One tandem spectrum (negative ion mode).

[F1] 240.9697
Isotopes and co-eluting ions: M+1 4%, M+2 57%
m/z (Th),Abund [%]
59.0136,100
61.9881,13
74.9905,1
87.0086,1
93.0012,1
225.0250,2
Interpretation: Candidate ion formulas, none certain: C5H6ClN2O5S-, score 0.09. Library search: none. Retention time: 447 s. Energy setting: 35.

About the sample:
Organism or sample type: Homo sapiens
Instrument: Thermo Orbitrap Fusion Lumos Tribrid
Preparation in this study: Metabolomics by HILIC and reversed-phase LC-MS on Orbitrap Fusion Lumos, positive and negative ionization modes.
Method: HILIC negative mode
Material: CAR-T cells
Treatment: untreated control
Health: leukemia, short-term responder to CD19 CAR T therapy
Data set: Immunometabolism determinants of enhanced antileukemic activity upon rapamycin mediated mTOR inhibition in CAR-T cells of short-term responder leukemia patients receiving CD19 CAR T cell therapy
